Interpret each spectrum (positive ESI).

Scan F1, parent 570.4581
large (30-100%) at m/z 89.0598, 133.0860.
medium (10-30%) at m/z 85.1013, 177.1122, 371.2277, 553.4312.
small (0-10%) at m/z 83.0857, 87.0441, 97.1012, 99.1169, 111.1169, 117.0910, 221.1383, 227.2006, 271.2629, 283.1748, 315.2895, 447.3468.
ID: C29H64NO9+; most likely C29H60O9 as [M+NH4]+. No structure assigned. Class: Organooxygen compounds. (p = 0.97). Observed at 10.8 min.
Chance of each structure for C29H60O9 [M+NH4]+: CCCCCCCCCCCCCOCCOCCOCCOCCOCCOCCOCCOCCO: 0.24; CCCCCCCCCCCCOCCOCCOCCOCCOCCOCCOCCOCCOC: 0.04; CC(C)CCCCCCCCCCOCCOCCOCCOCCOCCOCCOCCOCCO: 0.03; none of these: 0.69
Fragment ions: 85.1013 C6H13+; 87.0441 C4H7O2+; 89.0598 C4H9O2+; 111.1169 C8H15+; 117.0910 C6H13O2+; 133.0860 C6H13O3+; 177.1122 C8H17O4+; 221.1383 C10H21O5+; 227.2006 C14H27O2+; 371.2277 C16H35O9+; 553.4312 C29H61O9+

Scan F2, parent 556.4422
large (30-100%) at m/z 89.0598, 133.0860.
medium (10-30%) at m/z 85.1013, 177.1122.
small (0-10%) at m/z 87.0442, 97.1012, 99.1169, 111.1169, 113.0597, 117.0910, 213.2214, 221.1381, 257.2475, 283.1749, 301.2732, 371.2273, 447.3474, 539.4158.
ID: [M+NH4]+ of C28H58O9; a weak lead is Octaethylene glycol monododecyl ether, CCCCCCCCCCCCOCCOCCOCCOCCOCCOCCOCCOCCO or something close to it. Class: Organooxygen compounds. (p = 0.58). Observed at 10.9 min.
Chance of each structure for C28H58O9 [M+NH4]+: Octaethylene glycol monododecyl ether, CCCCCCCCCCCCOCCOCCOCCOCCOCCOCCOCCOCCO: 0.58; none of these: 0.42
Fragment ions: 85.1013 C6H13+; 87.0442 C4H7O2+; 89.0598 C4H9O2+; 97.1012 C7H13+; 117.0910 C6H13O2+; 133.0860 C6H13O3+; 177.1122 C8H17O4+; 257.2475 C16H33O2+; 301.2732 C18H37O3+; 371.2273 C16H35O9+; 539.4158 C28H59O9+

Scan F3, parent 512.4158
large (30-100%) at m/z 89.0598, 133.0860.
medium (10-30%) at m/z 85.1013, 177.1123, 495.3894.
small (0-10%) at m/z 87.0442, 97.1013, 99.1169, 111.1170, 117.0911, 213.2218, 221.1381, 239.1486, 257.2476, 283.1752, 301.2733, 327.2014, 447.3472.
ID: [M+NH4]+ of C26H54O8; probably Dodecylheptaglycol, CCCCCCCCCCCCOCCOCCOCCOCCOCCOCCOCCO or a near isomer. Class: Organooxygen compounds. (p = 0.70). Observed at 10.9 min.
Chance of each structure for C26H54O8 [M+NH4]+: Dodecylheptaglycol, CCCCCCCCCCCCOCCOCCOCCOCCOCCOCCOCCO: 0.70; none of these: 0.30
Fragment ions: 85.1013 C6H13+; 89.0598 C4H9O2+; 97.1013 C7H13+; 117.0911 C6H13O2+; 133.0860 C6H13O3+; 177.1123 C8H17O4+; 257.2476 C16H33O2+; 327.2014 C14H31O8+; 495.3894 C26H55O8+

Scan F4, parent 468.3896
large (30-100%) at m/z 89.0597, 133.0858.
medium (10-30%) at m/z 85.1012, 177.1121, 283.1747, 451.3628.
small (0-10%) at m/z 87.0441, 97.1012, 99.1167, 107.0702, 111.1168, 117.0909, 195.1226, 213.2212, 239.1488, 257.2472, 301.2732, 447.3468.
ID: C24H54NO7+; most likely C24H50O7 as [M+NH4]+. No structure assigned. Class: Organooxygen compounds. (p = 0.82). Observed at 10.9 min.
Chance of each structure for C24H50O7 [M+NH4]+: Hexaethylene glycol monododecyl ether, CCCCCCCCCCCCOCCOCCOCCOCCOCCOCCO: 0.38; CCCCCCCCCCC(C)OCCOCCOCCOCCOCCOCCO (in silico): 0.05; none of these: 0.57
Fragment ions: 85.1012 C6H13+; 257.2472 C16H33O2+; 283.1747 C12H27O7+; 451.3628 C24H51O7+

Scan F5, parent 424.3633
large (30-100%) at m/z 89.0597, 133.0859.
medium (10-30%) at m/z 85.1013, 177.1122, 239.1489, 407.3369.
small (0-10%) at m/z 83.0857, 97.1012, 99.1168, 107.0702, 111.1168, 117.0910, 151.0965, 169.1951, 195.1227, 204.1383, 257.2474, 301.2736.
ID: [M+NH4]+ of C22H46O6; probably Laureth-5, CCCCCCCCCCCCOCCOCCOCCOCCOCCO or a near isomer. Class: Organooxygen compounds. (p = 0.82). Observed at 10.9 min.
Chance of each structure for C22H46O6 [M+NH4]+: Laureth-5, CCCCCCCCCCCCOCCOCCOCCOCCOCCO: 0.82; none of these: 0.18
Fragment ions: 85.1013 C6H13+; 151.0965 C6H15O4+; 239.1489 C10H23O6+; 407.3369 C22H47O6+

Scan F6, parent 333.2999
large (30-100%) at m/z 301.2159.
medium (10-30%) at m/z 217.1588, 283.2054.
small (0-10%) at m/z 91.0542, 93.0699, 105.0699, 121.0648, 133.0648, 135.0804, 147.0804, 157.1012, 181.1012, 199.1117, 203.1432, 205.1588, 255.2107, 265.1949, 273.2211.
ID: Ion formula probably C19H41O4+. Some main peaks are unassigned, so the spectrum may be mixed. Observed at 10.9 min.

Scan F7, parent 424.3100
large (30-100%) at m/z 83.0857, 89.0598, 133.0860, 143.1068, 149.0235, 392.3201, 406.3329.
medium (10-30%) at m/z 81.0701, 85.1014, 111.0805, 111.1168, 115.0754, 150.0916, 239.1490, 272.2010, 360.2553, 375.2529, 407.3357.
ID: Low-mass fragments fit 150.0916 C9H12NO+, 143.1068 C8H15O2+, 133.0860 C6H13O3+, 115.0754 C6H11O2+, 111.1168 C8H15+, 111.0805 C7H11O+, 89.0598 C4H9O2+, 85.1014 C6H13+, 83.0857 C6H11+, 81.0701 C6H9+. Often a marker: 133.0860 (polyethylene glycol unit), 89.0598 (polyethylene glycol unit); isomers are possible. Observed at 10.9 min.

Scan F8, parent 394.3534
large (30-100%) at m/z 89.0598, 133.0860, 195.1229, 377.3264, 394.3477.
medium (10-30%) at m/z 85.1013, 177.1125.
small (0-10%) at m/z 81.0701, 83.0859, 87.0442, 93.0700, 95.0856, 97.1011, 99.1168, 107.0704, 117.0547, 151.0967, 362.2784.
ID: Mass differences fit NH3 to 377.3264. Low-mass fragments fit 151.0967 C6H15O4+, 133.0860 C6H13O3+, 117.0547 C5H9O3+, 107.0704 C4H11O3+, 89.0598 C4H9O2+, 85.1013 C6H13+. Often a marker: 133.0860 (polyethylene glycol unit), 89.0598 (polyethylene glycol unit); isomers are possible. Observed at 11.0 min.

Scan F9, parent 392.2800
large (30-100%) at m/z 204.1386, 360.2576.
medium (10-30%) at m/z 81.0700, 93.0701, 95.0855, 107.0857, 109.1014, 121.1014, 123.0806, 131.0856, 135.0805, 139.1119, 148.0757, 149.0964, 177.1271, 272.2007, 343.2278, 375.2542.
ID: C23H38NO4+; most likely C23H37NO4 as [M+H]+. No structure assigned. (p = 0.84). Observed at 11.0 min.
Fragment ions: 81.0700 C6H9+; 93.0701 C7H9+; 95.0855 C7H11+; 107.0857 C8H11+; 109.1014 C8H13+; 121.1014 C9H13+; 123.0806 C8H11O+; 131.0856 C10H11+; 135.0805 C9H11O+; 139.1119 C9H15O+; 148.0757 C9H10NO+; 149.0964 C10H13O+; 177.1271 C12H17O+; 204.1386 C13H18NO+; 272.2007 C18H26NO+; 343.2278 C22H31O3+; 375.2542 C23H35O4+

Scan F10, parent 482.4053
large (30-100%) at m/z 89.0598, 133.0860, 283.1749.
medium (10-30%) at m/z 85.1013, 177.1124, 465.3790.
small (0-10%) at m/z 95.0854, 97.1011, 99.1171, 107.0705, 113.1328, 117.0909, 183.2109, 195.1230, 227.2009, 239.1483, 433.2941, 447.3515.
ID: C25H56NO7+; most likely C25H52O7 as [M+NH4]+. No structure assigned. Class: Organooxygen compounds. (p = 0.89). Observed at 11.0 min.
Chance of each structure for C25H52O7 [M+NH4]+: CCCCCCCCCCCCCOCCOCCOCCOCCOCCOCCO: 0.28; CCCCCCCCCCCC(C)OCCOCCOCCOCCOCCOCCO (in silico): 0.06; none of these: 0.66
Fragment ions: 85.1013 C6H13+; 195.1230 C8H19O5+; 227.2009 C14H27O2+; 239.1483 C10H23O6+; 283.1749 C12H27O7+; 465.3790 C25H53O7+

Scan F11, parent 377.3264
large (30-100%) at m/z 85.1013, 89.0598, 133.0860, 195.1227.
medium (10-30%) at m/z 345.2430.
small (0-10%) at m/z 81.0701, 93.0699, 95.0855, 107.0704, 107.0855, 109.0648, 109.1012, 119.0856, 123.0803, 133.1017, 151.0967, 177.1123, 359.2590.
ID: [M+H]+ of C21H44O5; a weak lead is 2-[2-[2-(2-tridecoxyethoxy)ethoxy]ethoxy]ethanol, CCCCCCCCCCCCCOCCOCCOCCOCCO or something close to it. Class: Organooxygen compounds. (p = 0.59). Observed at 11.0 min.
Chance of each structure for C21H44O5 [M+H]+: 2-[2-[2-(2-tridecoxyethoxy)ethoxy]ethoxy]ethanol, CCCCCCCCCCCCCOCCOCCOCCOCCO: 0.59; none of these: 0.41
Fragment ions: 81.0701 C6H9+; 85.1013 C6H13+; 93.0699 C7H9+; 95.0855 C7H11+; 107.0704 C4H11O3+; 107.0855 C8H11+; 109.0648 C7H9O+; 109.1012 C8H13+; 119.0856 C9H11+; 123.0803 C8H11O+; 133.1017 C10H13+; 151.0967 C6H15O4+; 195.1227 C8H19O5+

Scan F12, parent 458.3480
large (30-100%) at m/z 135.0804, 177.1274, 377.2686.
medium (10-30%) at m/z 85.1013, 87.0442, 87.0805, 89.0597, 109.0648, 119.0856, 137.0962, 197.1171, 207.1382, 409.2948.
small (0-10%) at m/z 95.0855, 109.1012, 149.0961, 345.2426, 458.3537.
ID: Ion formula probably C25H48NO6+. (p = 0.56). Observed at 11.1 min.
Fragment ions: 85.1013 C6H13+; 87.0442 C4H7O2+; 87.0805 C5H11O+; 95.0855 C7H11+; 109.0648 C7H9O+; 109.1012 C8H13+; 119.0856 C9H11+; 135.0804 C9H11O+; 137.0962 C9H13O+; 149.0961 C10H13O+; 177.1274 C12H17O+; 197.1171 C11H17O3+; 207.1382 C13H19O2+; 345.2426 C22H33O3+; 377.2686 C23H37O4+; 409.2948 C24H41O5+

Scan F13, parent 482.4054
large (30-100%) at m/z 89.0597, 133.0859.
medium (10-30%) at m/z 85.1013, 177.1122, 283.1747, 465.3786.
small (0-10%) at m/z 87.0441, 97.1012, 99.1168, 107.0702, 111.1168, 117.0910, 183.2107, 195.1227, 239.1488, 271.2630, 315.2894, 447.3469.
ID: C25H56NO7+; most likely C25H52O7 as [M+NH4]+. No structure assigned. Class: Organooxygen compounds. (p = 0.87). Observed at 11.1 min.
Chance of each structure for C25H52O7 [M+NH4]+: CCCCCCCCCCCCCOCCOCCOCCOCCOCCOCCO: 0.27; CCCCCCCCCCCC(C)OCCOCCOCCOCCOCCOCCO (in silico): 0.08; none of these: 0.65
Fragment ions: 85.1013 C6H13+; 283.1747 C12H27O7+; 465.3786 C25H53O7+

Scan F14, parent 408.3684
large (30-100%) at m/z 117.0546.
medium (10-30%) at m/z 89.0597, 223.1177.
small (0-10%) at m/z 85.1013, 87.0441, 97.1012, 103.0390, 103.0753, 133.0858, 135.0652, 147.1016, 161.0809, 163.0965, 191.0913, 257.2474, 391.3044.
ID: C22H50NO5+; most likely C22H46O5 as [M+NH4]+. No structure assigned. Class: Organooxygen compounds. This scan alone may not settle the call. (p = 0.79). Observed at 11.1 min.
Chance of each structure for C22H46O5 [M+NH4]+: 2-[2-[2-(2-tetradecoxyethoxy)ethoxy]ethoxy]ethanol, CCCCCCCCCCCCCCOCCOCCOCCOCCO: 0.24; none of these: 0.76
Fragment ions: 85.1013 C6H13+; 87.0441 C4H7O2+; 117.0546 C5H9O3+; 163.0965 C7H15O4+

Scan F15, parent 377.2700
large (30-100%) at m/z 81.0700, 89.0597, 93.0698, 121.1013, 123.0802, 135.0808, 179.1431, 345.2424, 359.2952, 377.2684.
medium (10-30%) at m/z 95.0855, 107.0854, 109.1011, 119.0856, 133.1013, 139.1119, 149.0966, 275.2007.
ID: C23H37O4+; most likely C23H36O4 as [M+H]+. No structure assigned. This scan alone may not settle the call. (p = 0.82). Observed at 11.1 min.
Fragment ions: 81.0700 C6H9+; 93.0698 C7H9+; 95.0855 C7H11+; 107.0854 C8H11+; 109.1011 C8H13+; 119.0856 C9H11+; 121.1013 C9H13+; 123.0802 C8H11O+; 133.1013 C10H13+; 135.0808 C9H11O+; 139.1119 C9H15O+; 149.0966 C10H13O+; 179.1431 C12H19O+; 275.2007 C18H27O2+; 345.2424 C22H33O3+; 377.2684 C23H37O4+ precursor

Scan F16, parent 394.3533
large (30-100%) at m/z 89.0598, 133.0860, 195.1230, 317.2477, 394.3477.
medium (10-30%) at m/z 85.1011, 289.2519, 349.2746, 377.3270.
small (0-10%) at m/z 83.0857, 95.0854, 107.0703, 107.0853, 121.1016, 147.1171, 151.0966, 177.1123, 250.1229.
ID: Mass differences fit NH3 to 377.3270. Low-mass fragments fit 133.0860 C6H13O3+, 89.0598 C4H9O2+, 85.1011 C6H13+. Often a marker: 133.0860 (polyethylene glycol unit), 89.0598 (polyethylene glycol unit); isomers are possible. Observed at 11.2 min.

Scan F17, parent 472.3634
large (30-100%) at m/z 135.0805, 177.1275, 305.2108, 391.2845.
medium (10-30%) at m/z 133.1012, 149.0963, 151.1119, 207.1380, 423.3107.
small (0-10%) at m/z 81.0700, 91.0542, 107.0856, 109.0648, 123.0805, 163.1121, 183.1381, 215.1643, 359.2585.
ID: Ion formula probably C26H50NO6+. (p = 0.75). Observed at 11.2 min.
Fragment ions: 81.0700 C6H9+; 91.0542 C7H7+; 107.0856 C8H11+; 109.0648 C7H9O+; 123.0805 C8H11O+; 133.1012 C10H13+; 135.0805 C9H11O+; 149.0963 C10H13O+; 151.1119 C10H15O+; 163.1121 C11H15O+; 177.1275 C12H17O+; 183.1381 C11H19O2+; 207.1380 C13H19O2+; 215.1643 C12H23O3+; 359.2585 C23H35O3+; 391.2845 C24H39O4+; 423.3107 C25H43O5+

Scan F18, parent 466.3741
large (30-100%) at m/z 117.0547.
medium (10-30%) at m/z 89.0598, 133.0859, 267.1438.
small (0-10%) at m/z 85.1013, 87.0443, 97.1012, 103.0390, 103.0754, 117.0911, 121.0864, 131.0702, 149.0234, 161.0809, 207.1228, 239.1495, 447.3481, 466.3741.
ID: [M+NH4]+ of C24H48O7; a weak lead is CCCCCCCCCCCCCOCCOCCOCCOCCOCC(=O)OC or something close to it. Class: Carboxylic acids and derivatives. (p = 0.62). Observed at 11.2 min.
Chance of each structure for C24H48O7 [M+NH4]+: CCCCCCCCCCCCCOCCOCCOCCOCCOCC(=O)OC: 0.62; none of these: 0.38
Fragment ions: 85.1013 C6H13+; 117.0547 C5H9O3+; 161.0809 C7H13O4+; 267.1438 C11H23O7+; 466.3741 C24H52NO7+ precursor

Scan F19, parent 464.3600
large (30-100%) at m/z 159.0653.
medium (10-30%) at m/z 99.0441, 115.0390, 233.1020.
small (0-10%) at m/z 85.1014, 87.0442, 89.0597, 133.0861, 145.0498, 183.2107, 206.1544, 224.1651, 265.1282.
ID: C24H50NO7+; most likely C24H46O7 as [M+NH4]+. No structure assigned. (p = 0.77). Observed at 11.3 min.
Fragment ions: 85.1014 C6H13+; 99.0441 C5H7O2+; 115.0390 C5H7O3+; 159.0653 C7H11O4+; 233.1020 C10H17O6+

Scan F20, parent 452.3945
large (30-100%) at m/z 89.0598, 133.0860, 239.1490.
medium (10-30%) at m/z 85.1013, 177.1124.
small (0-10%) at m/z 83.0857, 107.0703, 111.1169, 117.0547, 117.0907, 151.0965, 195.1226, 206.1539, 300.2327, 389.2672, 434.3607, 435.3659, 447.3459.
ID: [M+NH4]+ of C24H50O6; probably CCCCCCCCCCCCCCOCCOCCOCCOCCOCCO or a near isomer. Class: Organooxygen compounds. (p = 0.73). Observed at 11.3 min.
Chance of each structure for C24H50O6 [M+NH4]+: CCCCCCCCCCCCCCOCCOCCOCCOCCOCCO: 0.73; none of these: 0.27
Fragment ions: 85.1013 C6H13+; 117.0907 C6H13O2+; 151.0965 C6H15O4+; 195.1226 C8H19O5+; 206.1539 C13H20NO+; 239.1490 C10H23O6+

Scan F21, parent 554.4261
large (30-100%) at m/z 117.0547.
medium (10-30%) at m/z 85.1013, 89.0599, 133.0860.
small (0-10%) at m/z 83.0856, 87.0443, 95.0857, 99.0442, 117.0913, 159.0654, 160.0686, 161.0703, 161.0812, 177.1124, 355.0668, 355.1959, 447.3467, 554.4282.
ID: [M+NH4]+ of C28H56O9; a weak lead is CCCCCCCCCCCCCOCCOCCOCCOCCOCCOCCOCC(=O)OC or something close to it. Class: Carboxylic acids and derivatives. (p = 0.63). Observed at 11.3 min.
Chance of each structure for C28H56O9 [M+NH4]+: CCCCCCCCCCCCCOCCOCCOCCOCCOCCOCCOCC(=O)OC: 0.63; none of these: 0.37
Fragment ions: 85.1013 C6H13+; 89.0599 C4H9O2+; 117.0547 C5H9O3+; 133.0860 C6H13O3+; 159.0654 C7H11O4+; 161.0812 C7H13O4+; 177.1124 C8H17O4+; 355.1959 C15H31O9+; 554.4282 C28H60NO9+ precursor

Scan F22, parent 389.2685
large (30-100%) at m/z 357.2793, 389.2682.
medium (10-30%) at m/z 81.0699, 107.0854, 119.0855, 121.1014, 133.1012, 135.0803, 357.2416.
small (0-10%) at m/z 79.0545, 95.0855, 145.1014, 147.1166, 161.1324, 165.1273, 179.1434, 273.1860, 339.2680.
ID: Composition C24H37O4+; not identified further. This scan alone may not settle the call. (p = 0.95). Observed at 11.3 min.
Fragment ions: 79.0545 C6H7+; 81.0699 C6H9+; 95.0855 C7H11+; 107.0854 C8H11+; 119.0855 C9H11+; 121.1014 C9H13+; 133.1012 C10H13+; 135.0803 C9H11O+; 145.1014 C11H13+; 147.1166 C11H15+; 161.1324 C12H17+; 165.1273 C11H17O+; 179.1434 C12H19O+; 273.1860 C18H25O2+; 357.2416 C23H33O3+; 389.2682 C24H37O4+ precursor

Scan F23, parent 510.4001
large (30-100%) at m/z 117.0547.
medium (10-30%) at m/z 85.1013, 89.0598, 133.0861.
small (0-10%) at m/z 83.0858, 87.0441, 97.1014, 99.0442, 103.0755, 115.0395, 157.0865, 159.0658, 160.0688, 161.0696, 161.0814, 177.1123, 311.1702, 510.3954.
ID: [M+NH4]+ of C26H52O8; a weak lead is CCCCCCCCCCCCCOCCOCCOCCOCCOCCOCC(=O)OC or something close to it. Class: Carboxylic acids and derivatives. (p = 0.51). Observed at 11.3 min.
Chance of each structure for C26H52O8 [M+NH4]+: CCCCCCCCCCCCCOCCOCCOCCOCCOCCOCC(=O)OC: 0.51; none of these: 0.49
Fragment ions: 85.1013 C6H13+; 89.0598 C4H9O2+; 99.0442 C5H7O2+; 117.0547 C5H9O3+; 133.0861 C6H13O3+; 157.0865 C8H13O3+; 159.0658 C7H11O4+; 161.0814 C7H13O4+; 311.1702 C13H27O8+; 510.3954 C26H56NO8+ precursor

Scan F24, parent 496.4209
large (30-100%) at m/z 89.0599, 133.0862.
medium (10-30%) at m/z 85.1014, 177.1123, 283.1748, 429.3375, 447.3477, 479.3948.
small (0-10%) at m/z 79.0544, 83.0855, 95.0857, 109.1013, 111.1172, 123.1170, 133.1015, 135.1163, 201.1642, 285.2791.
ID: [M+NH4]+ of C26H54O7; a weak lead is 3,6,9,12,15,18-Hexaoxadotriacontan-1-ol, CCCCCCCCCCCCCCOCCOCCOCCOCCOCCOCCO or something close to it. Class: Organooxygen compounds. (p = 0.56). Observed at 11.4 min.
Chance of each structure for C26H54O7 [M+NH4]+: 3,6,9,12,15,18-Hexaoxadotriacontan-1-ol, CCCCCCCCCCCCCCOCCOCCOCCOCCOCCOCCO: 0.56; none of these: 0.44
Fragment ions: 83.0855 C6H11+; 85.1014 C6H13+; 95.0857 C7H11+; 109.1013 C8H13+; 111.1172 C8H15+; 123.1170 C9H15+; 133.1015 C10H13+; 135.1163 C10H15+; 283.1748 C12H27O7+; 479.3948 C26H55O7+

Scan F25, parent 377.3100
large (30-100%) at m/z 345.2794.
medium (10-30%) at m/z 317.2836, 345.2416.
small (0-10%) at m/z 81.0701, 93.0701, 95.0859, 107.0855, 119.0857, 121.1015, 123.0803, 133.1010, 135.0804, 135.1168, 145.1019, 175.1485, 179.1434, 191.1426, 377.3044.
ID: Low-mass fragments fit 135.1168 C10H15+, 135.0804 C9H11O+, 133.1010 C10H13+, 123.0803 C8H11O+, 121.1015 C9H13+, 119.0857 C9H11+, 107.0855 C8H11+, 95.0859 C7H11+, 81.0701 C6H9+. Observed at 11.4 min.

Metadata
Source given for the study: environmental samples
Mass spectrometer: Q Exactive
Preparation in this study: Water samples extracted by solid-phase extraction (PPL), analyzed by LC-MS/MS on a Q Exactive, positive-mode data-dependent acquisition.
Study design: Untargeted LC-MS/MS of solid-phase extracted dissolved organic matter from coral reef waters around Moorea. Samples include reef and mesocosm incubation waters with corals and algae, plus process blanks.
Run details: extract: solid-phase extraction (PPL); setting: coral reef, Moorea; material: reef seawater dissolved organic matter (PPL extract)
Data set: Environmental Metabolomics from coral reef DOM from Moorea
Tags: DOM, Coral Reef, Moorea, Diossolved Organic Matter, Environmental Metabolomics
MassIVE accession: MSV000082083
